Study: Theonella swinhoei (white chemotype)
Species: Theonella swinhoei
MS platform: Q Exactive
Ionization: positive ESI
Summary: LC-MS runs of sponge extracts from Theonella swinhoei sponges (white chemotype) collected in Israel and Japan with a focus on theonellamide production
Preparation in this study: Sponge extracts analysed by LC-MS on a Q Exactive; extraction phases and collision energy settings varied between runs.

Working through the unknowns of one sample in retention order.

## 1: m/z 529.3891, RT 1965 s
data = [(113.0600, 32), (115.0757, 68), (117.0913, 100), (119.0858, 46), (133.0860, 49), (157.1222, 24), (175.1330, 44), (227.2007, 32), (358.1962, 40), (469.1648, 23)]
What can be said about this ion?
Low-mass fragments fit 119.0858 C9H11+, 117.0913 C6H13O2+, 115.0757 C6H11O2+, 113.0600 C6H9O2+.

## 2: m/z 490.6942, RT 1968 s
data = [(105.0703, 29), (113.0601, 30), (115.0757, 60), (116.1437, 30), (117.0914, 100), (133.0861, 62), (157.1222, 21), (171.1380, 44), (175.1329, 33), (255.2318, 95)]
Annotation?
Low-mass fragments fit 117.0914 C6H13O2+, 116.1437 C7H18N+, 115.0757 C6H11O2+, 113.0601 C6H9O2+, 105.0703 C8H9+.

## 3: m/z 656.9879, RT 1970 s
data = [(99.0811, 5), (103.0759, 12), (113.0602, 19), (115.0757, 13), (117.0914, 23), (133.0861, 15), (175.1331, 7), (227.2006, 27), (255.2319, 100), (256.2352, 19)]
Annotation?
Low-mass fragments fit 117.0914 C6H13O2+, 115.0757 C6H11O2+, 113.0602 C6H9O2+, 103.0759 C5H11O2+, 99.0811 C6H11O+.

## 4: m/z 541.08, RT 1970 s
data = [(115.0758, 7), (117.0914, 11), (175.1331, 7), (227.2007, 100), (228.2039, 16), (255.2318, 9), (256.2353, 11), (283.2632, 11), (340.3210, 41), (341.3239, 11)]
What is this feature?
Low-mass fragments fit 117.0914 C6H13O2+, 115.0758 C6H11O2+.

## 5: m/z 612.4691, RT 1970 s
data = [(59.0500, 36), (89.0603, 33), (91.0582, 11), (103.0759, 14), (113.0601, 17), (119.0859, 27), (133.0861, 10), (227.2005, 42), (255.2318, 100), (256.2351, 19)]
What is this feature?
Low-mass fragments fit 119.0859 C9H11+, 113.0601 C6H9O2+, 103.0759 C5H11O2+, 89.0603 C4H9O2+, 59.0500 C3H7O+. Commonly read as 89.0603 (polyethylene glycol unit), though other structures fit.

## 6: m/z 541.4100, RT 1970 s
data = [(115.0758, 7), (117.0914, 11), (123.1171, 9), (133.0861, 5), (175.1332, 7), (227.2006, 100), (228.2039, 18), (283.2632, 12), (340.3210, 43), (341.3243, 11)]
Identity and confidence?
Low-mass fragments fit 123.1171 C9H15+, 117.0914 C6H13O2+, 115.0758 C6H11O2+.

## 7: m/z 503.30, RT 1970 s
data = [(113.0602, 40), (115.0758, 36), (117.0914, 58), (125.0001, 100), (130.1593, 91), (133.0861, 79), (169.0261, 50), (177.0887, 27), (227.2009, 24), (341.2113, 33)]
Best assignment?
Low-mass fragments fit 130.1593 C8H20N+, 117.0914 C6H13O2+, 115.0758 C6H11O2+, 113.0602 C6H9O2+.

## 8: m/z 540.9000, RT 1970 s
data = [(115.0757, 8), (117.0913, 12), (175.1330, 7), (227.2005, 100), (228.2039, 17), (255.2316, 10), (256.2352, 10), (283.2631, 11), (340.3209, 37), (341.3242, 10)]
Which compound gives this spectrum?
Low-mass fragments fit 117.0913 C6H13O2+, 115.0757 C6H11O2+.

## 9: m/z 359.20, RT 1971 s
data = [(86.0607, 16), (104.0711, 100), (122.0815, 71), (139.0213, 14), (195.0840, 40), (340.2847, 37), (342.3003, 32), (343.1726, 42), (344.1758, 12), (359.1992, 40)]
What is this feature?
Low-mass fragments fit 122.0815 C4H12NO3+, 104.0711 C4H10NO2+, 86.0607 C4H8NO+.

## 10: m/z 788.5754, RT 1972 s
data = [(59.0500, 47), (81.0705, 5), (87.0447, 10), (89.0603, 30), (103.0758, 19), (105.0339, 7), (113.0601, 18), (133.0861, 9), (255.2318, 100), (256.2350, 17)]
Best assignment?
Low-mass fragments fit 113.0601 C6H9O2+, 103.0758 C5H11O2+, 89.0603 C4H9O2+, 87.0447 C4H7O2+, 59.0500 C3H7O+. Commonly read as 89.0603 (polyethylene glycol unit), though other structures fit.

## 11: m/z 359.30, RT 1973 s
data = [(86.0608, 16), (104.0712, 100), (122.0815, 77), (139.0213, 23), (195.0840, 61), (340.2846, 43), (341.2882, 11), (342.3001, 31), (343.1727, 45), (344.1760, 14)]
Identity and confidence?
Low-mass fragments fit 122.0815 C4H12NO3+, 104.0712 C4H10NO2+, 86.0608 C4H8NO+.

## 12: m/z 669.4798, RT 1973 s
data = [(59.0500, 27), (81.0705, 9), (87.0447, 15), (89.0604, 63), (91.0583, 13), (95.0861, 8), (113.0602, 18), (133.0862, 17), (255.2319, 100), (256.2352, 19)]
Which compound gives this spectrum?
Low-mass fragments fit 113.0602 C6H9O2+, 95.0861 C7H11+, 89.0604 C4H9O2+, 87.0447 C4H7O2+, 81.0705 C6H9+, 59.0500 C3H7O+. Commonly read as 89.0604 (polyethylene glycol unit), though other structures fit.

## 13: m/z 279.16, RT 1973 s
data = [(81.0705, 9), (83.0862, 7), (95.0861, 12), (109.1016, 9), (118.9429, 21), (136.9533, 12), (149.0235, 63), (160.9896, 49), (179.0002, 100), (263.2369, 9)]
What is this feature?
Low-mass fragments fit 109.1016 C8H13+, 95.0861 C7H11+, 83.0862 C6H11+, 81.0705 C6H9+.

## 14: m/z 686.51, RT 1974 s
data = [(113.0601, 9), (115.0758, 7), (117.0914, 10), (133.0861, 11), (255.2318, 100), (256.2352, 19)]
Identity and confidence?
Low-mass fragments fit 117.0914 C6H13O2+, 115.0758 C6H11O2+, 113.0601 C6H9O2+.

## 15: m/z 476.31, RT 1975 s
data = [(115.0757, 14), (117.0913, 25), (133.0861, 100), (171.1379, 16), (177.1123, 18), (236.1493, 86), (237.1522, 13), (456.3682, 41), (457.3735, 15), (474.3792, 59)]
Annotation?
Low-mass fragments fit 117.0913 C6H13O2+, 115.0757 C6H11O2+.

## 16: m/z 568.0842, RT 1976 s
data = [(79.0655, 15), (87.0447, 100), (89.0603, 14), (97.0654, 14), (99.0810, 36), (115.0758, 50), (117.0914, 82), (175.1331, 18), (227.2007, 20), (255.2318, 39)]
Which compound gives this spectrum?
Low-mass fragments fit 117.0914 C6H13O2+, 115.0758 C6H11O2+, 99.0810 C6H11O+, 97.0654 C6H9O+, 89.0603 C4H9O2+, 87.0447 C4H7O2+.

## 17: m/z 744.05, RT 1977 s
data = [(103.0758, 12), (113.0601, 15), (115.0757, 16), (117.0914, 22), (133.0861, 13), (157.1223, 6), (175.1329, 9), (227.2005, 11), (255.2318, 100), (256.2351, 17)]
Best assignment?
Low-mass fragments fit 117.0914 C6H13O2+, 115.0757 C6H11O2+, 113.0601 C6H9O2+, 103.0758 C5H11O2+.

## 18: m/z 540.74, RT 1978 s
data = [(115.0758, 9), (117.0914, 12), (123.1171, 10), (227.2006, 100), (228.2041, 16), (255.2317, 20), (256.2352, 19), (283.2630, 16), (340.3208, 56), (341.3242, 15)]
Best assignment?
Low-mass fragments fit 123.1171 C9H15+, 117.0914 C6H13O2+, 115.0758 C6H11O2+.

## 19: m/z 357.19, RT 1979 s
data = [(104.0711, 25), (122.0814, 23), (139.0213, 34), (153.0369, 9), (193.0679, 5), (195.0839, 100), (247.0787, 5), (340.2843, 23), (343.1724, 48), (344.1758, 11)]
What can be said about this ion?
Low-mass fragments fit 122.0814 C4H12NO3+, 104.0711 C4H10NO2+.

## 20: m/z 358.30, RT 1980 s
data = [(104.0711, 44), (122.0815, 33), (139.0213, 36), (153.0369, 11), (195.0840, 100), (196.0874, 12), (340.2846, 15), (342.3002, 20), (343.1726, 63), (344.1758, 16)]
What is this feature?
Low-mass fragments fit 122.0815 C4H12NO3+, 104.0711 C4H10NO2+.

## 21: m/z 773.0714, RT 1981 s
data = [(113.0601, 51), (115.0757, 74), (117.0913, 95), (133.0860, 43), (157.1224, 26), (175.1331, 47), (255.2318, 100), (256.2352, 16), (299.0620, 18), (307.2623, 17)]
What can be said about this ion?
Low-mass fragments fit 117.0913 C6H13O2+, 115.0757 C6H11O2+, 113.0601 C6H9O2+.

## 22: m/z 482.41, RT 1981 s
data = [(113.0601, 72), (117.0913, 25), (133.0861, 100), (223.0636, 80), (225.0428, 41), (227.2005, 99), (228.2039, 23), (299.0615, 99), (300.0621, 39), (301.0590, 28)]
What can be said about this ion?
Low-mass fragments fit 117.0913 C6H13O2+, 113.0601 C6H9O2+.

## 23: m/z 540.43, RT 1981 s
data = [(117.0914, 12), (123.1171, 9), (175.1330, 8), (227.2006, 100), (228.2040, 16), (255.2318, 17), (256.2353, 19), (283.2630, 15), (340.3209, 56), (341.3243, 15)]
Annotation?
Low-mass fragments fit 123.1171 C9H15+, 117.0914 C6H13O2+.

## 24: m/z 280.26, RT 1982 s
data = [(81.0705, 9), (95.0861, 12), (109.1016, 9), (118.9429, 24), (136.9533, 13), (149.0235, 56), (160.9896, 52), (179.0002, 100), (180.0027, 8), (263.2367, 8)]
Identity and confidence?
Unknown.

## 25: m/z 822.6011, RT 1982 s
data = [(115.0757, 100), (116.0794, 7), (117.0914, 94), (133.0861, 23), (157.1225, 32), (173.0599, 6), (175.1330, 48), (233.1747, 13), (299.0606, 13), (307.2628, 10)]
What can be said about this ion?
Low-mass fragments fit 117.0914 C6H13O2+, 115.0757 C6H11O2+.

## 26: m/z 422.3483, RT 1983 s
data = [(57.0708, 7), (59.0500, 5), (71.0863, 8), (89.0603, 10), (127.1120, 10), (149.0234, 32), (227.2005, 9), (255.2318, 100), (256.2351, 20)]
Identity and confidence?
Low-mass fragments fit 127.1120 C8H15O+, 89.0603 C4H9O2+, 71.0863 C5H11+, 57.0708 C4H9+.

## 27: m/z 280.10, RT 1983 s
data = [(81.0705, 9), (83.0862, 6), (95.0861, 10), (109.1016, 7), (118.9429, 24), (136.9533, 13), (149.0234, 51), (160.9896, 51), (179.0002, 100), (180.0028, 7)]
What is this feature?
Low-mass fragments fit 109.1016 C8H13+, 95.0861 C7H11+, 83.0862 C6H11+, 81.0705 C6H9+.

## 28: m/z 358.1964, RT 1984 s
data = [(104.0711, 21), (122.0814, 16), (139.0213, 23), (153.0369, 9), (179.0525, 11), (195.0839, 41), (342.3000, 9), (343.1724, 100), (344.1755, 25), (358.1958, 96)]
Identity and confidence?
Low-mass fragments fit 122.0814 C4H12NO3+, 104.0711 C4H10NO2+.

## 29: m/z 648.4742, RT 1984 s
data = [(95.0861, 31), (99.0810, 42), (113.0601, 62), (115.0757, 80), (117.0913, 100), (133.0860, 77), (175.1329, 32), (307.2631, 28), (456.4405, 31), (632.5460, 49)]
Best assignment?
Low-mass fragments fit 117.0913 C6H13O2+, 115.0757 C6H11O2+, 113.0601 C6H9O2+, 99.0810 C6H11O+, 95.0861 C7H11+.

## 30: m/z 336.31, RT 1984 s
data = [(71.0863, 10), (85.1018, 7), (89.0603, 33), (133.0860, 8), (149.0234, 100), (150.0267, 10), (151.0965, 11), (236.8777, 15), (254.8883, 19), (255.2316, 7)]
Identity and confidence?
Low-mass fragments fit 89.0603 C4H9O2+, 85.1018 C6H13+, 71.0863 C5H11+. Commonly read as 89.0603 (polyethylene glycol unit), though other structures fit.

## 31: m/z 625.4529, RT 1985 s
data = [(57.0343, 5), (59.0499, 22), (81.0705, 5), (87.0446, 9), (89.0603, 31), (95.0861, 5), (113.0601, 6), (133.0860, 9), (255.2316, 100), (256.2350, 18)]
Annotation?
Low-mass fragments fit 113.0601 C6H9O2+, 95.0861 C7H11+, 89.0603 C4H9O2+, 87.0446 C4H7O2+, 59.0499 C3H7O+, 57.0343 C3H5O+. Commonly read as 89.0603 (polyethylene glycol unit), though other structures fit.

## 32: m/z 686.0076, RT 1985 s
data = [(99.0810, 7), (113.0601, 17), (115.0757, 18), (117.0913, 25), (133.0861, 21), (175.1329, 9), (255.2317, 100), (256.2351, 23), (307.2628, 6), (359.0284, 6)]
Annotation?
Low-mass fragments fit 117.0913 C6H13O2+, 115.0757 C6H11O2+, 113.0601 C6H9O2+, 99.0810 C6H11O+.

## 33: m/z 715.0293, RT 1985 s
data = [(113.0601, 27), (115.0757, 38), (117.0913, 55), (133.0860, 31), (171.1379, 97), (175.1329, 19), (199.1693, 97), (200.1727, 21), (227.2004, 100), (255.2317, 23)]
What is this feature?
Low-mass fragments fit 117.0913 C6H13O2+, 115.0757 C6H11O2+, 113.0601 C6H9O2+.

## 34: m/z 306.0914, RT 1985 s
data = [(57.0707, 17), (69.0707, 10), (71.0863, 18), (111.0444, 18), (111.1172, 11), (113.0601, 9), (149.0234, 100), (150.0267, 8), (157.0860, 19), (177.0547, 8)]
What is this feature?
Low-mass fragments fit 113.0601 C6H9O2+, 111.0444 C6H7O2+, 71.0863 C5H11+, 69.0707 C5H9+, 57.0707 C4H9+.
